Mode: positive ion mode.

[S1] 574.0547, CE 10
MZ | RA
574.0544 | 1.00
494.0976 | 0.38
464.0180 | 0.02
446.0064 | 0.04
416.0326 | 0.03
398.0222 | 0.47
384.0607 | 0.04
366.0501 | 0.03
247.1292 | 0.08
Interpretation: Precursor loses SO3 to 494.0976, C6H8O6 to 398.0222.

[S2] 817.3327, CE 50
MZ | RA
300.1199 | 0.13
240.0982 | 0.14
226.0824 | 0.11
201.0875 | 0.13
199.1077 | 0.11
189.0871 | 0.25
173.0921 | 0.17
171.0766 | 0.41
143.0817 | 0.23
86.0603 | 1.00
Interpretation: By mass alone: 173.0921 C7H13N2O3+, 171.0766 C7H11N2O3+, 143.0817 C6H11N2O2+, 86.0603 C4H8NO+.

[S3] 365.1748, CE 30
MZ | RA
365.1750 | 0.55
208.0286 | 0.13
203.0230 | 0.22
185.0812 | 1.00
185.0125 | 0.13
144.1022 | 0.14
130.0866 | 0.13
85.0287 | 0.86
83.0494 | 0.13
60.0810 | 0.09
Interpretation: Ion formula probably C15H29N2O6S+. (p = 0.75).
Possible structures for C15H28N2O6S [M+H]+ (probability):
CC(SCC(N)C(=O)O)C(C)C(=O)OC(CC(=O)[O-])C[N+](C)(C)C (in silico) (12%)
none of these (88%)
Peaks:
60.0810 C3H10N+
83.0494 C5H7O+
85.0287 C4H5O2+
130.0866 C6H12NO2+
144.1022 C7H14NO2+
185.0125 C4H9O6S+ (C11H20N2 lost)
185.0812 C9H13O4+ (C6H16N2O2S lost)
208.0286 C6H10NO5S+ (C9H19NO lost)
365.1750 C15H29N2O6S+ precursor

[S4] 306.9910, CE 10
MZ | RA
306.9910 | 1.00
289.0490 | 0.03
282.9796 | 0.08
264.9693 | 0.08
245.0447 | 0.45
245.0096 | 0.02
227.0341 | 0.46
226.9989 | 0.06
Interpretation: Ion formula probably C13H7O7S+.

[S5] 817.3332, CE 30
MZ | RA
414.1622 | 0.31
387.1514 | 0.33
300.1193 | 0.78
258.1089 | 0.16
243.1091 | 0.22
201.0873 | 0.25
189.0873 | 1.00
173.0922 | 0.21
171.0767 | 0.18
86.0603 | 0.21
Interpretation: By mass alone: 173.0922 C7H13N2O3+, 171.0767 C7H11N2O3+, 86.0603 C4H8NO+.

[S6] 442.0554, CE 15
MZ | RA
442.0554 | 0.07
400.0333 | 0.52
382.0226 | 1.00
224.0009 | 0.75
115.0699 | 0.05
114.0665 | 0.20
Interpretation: Ranked ion formulas (unconfirmed): C16H16N3O10S+ (92% of fragment height); C19H13ClN5O6+ (85% of fragment height). The first would be C16H15N3O10S as [M+H]+. Assuming C16H16N3O10S+: assigned ions: 400.0333 C15H14NO10S+, 382.0226 C15H12NO9S+, 224.0009 C9H6NO4S+, 114.0665 C4H8N3O+.

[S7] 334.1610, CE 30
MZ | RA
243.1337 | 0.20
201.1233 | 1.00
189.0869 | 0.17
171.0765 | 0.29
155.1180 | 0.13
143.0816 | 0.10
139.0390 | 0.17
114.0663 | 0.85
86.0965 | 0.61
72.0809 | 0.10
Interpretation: Ion formula probably C13H24N3O7+. (p = 0.57).
Possible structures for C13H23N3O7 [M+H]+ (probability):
Ile-Asp-Ser, CCC(C)C(N)C(=O)NC(CC(=O)O)C(=O)NC(CO)C(=O)O (6%)
Asp-Ile-Ser, CCC(C)C(NC(=O)C(N)CC(=O)O)C(=O)NC(CO)C(=O)O (4%)
Asp-Leu-Ser, CC(C)CC(NC(=O)C(N)CC(=O)O)C(=O)NC(CO)C(=O)O (4%)
none of these (86%)
Peaks:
72.0809 C4H10N+
86.0965 C5H12N+
114.0663 C4H8N3O+
139.0390 C7H7O3+ (C6H17N3O4 lost)
143.0816 C6H11N2O2+ (C7H13NO5 lost)
155.1180 C8H15N2O+ (C5H9NO6 lost)
171.0765 C7H11N2O3+ (C6H13NO4 lost)
189.0869 C7H13N2O4+ (C6H11NO3 lost)
201.1233 C9H17N2O3+ (C4H7NO4 lost)
243.1337 C11H19N2O4+ (C2H5NO3 lost)

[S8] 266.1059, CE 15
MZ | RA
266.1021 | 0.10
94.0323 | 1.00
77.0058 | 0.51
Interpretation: Ranked ion formulas (unconfirmed): C10H20NO5S+ (77% of fragment height). The first would be C10H19NO5S as [M+H]+. Assuming C10H20NO5S+: main product ions: 94.0323 C2H8NOS+, 77.0058 C2H5OS+.

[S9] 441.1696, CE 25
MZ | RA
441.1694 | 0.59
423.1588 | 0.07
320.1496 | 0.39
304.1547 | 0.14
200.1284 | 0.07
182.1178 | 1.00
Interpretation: Ranked ion formulas (unconfirmed): C20H29N2O7S+ (96% of fragment height). The first would be C20H28N2O7S as [M+H]+. Assuming C20H29N2O7S+: fragments: 423.1588 C20H27N2O6S+, 320.1496 C17H22NO5+, 304.1547 C17H22NO4+, 200.1284 C10H18NO3+, 182.1178 C10H16NO2+.

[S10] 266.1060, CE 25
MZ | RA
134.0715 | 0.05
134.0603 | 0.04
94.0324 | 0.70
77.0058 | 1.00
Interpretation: Ranked ion formulas (unconfirmed): C10H20NO5S+ (86% of fragment height). The first would be C10H19NO5S as [M+H]+. Assuming C10H20NO5S+: assigned ions: 134.0603 C8H8NO+, 94.0324 C2H8NOS+, 77.0058 C2H5OS+.

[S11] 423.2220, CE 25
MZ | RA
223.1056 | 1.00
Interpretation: Ion formula probably C18H32N4NaO6+. (p = 0.85).
Peaks:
223.1056 C9H16N2NaO3+

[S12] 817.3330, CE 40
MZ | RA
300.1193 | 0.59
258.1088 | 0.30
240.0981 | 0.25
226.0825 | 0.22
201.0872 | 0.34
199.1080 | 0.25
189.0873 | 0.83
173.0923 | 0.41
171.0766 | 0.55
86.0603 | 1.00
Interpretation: By mass alone: 173.0923 C7H13N2O3+, 171.0766 C7H11N2O3+, 86.0603 C4H8NO+.

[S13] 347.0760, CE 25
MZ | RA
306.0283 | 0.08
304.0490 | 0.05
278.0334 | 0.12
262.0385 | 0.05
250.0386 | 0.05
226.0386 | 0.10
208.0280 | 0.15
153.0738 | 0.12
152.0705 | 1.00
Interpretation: Ranked ion formulas (unconfirmed): C9H19N2O10S+ (71% of fragment height). By mass alone: 152.0705 C8H10NO2+.

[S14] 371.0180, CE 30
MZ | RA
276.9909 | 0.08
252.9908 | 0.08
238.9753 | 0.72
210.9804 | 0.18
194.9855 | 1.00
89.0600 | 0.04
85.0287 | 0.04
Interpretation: Precursor loses C5H8O4 to 238.9753, C6H8O6 to 194.9855.

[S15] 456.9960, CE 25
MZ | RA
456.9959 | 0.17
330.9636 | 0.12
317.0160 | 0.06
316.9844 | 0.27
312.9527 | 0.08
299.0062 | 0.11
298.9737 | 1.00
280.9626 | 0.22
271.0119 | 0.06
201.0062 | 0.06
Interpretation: Reads as iron adduct ion (FeC18H13N2O9+). (p = 0.55).

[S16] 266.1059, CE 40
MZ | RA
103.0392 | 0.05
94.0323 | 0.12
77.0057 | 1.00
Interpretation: Ranked ion formulas (unconfirmed): C10H20NO5S+ (85% of fragment height). The first would be C10H19NO5S as [M+H]+. Assuming C10H20NO5S+: fragments: 103.0392 C4H7O3+, 94.0323 C2H8NOS+, 77.0057 C2H5OS+.

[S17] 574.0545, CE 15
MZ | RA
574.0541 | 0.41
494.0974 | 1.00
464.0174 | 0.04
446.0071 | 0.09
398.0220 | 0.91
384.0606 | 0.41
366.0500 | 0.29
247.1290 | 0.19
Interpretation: Precursor loses SO3 to 494.0974, C6H8O6 to 398.0220.

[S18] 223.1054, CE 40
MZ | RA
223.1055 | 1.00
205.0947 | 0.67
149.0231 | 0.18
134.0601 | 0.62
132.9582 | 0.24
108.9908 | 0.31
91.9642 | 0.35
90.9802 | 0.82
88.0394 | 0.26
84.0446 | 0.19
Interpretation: Ion formula probably C9H16N2NaO3+. Possibly formed in the source.

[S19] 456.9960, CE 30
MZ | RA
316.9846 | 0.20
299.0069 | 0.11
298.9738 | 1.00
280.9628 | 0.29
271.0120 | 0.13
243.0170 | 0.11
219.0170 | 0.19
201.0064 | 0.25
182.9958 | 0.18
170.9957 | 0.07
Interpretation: Reads as iron adduct ion (FeC18H13N2O9+). (p = 0.55).

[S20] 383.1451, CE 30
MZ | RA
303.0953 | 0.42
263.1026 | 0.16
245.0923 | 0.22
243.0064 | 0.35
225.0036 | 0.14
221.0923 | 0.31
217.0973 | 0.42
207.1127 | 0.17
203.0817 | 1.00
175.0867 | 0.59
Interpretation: C17H23N2O8+; most likely C17H22N2O8 as [M+H]+. No structure assigned. (p = 0.81).
Peaks:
175.0867 C10H11N2O+
203.0817 C11H11N2O2+ (C6H12O6 lost)
207.1127 C11H15N2O2+ (C6H8O6 lost)
217.0973 C12H13N2O2+ (C5H10O6 lost)
221.0923 C11H13N2O3+ (C6H10O5 lost)
225.0036 C9H5O7+ (C8H18N2O lost)
245.0923 C13H13N2O3+ (C4H10O5 lost)
263.1026 C13H15N2O4+ (C4H8O4 lost)
303.0953 C12H17NO8+•

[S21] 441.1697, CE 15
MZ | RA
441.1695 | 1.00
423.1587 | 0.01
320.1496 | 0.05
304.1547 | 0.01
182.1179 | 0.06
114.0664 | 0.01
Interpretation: Precursor loses H2O to 423.1587. By mass alone: 114.0664 C4H8N3O+.

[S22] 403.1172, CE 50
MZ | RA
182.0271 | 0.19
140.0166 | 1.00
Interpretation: Ranked ion formulas (unconfirmed): C16H23N2O8S+ (100% of fragment height). The first would be C16H22N2O8S as [M+H]+. Assuming C16H23N2O8S+: peaks explained: 182.0271 C8H8NO2S+, 140.0166 C6H6NOS+.

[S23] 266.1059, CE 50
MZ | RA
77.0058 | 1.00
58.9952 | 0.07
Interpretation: Ranked ion formulas (unconfirmed): C10H20NO5S+ (85% of fragment height). The first would be C10H19NO5S as [M+H]+. Assuming C10H20NO5S+: main product ions: 77.0058 C2H5OS+, 58.9952 C2H3S+.

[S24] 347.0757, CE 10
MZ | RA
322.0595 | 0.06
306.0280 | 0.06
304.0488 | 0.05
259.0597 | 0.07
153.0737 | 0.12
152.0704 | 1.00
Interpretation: Ranked ion formulas (unconfirmed): C11H16N4O7P+ (61% of fragment height); C9H19N2O10S+ (58% of fragment height). By mass alone: 152.0704 C8H10NO2+.

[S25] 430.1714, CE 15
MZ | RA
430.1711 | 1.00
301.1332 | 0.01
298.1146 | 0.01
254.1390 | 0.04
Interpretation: Ion formula probably C19H28NO10+. (p = 0.54).
Peaks:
254.1390 C13H20NO4+ (C6H8O6 lost)
298.1146 C10H20NO9+ (C9H8O lost)
430.1711 C19H28NO10+ precursor

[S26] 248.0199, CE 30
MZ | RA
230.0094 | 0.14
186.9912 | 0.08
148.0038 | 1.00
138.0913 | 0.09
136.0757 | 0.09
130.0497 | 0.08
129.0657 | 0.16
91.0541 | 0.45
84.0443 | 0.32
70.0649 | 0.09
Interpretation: Precursor loses H2O to 230.0094.

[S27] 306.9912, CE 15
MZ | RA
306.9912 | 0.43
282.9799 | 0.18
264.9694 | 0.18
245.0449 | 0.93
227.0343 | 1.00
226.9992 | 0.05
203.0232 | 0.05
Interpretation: Ion formula probably C13H7O7S+.

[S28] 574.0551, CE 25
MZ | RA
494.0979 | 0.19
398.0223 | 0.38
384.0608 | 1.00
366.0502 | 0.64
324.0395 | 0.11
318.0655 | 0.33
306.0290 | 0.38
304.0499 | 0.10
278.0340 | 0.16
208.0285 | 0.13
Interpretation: Precursor loses SO3 to 494.0979, C6H8O6 to 398.0223.

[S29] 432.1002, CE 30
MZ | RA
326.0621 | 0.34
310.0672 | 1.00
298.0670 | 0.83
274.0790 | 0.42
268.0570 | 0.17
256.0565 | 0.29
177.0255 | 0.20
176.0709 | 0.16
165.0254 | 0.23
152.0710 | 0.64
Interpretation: Reads as calcium adduct ion (CaC14H24N4O7S+). (p = 0.56).

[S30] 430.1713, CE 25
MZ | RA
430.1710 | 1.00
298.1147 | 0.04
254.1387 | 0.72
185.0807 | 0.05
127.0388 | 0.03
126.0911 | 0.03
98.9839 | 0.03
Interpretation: Ion formula probably C19H28NO10+. (p = 0.69).
Peaks:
126.0911 C7H12NO+
127.0388 C6H7O3+
185.0807 C9H13O4+
254.1387 C13H20NO4+ (C6H8O6 lost)
298.1147 C10H20NO9+ (C9H8O lost)
430.1710 C19H28NO10+ precursor

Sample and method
Species named by the depositors: Homo sapiens
Study: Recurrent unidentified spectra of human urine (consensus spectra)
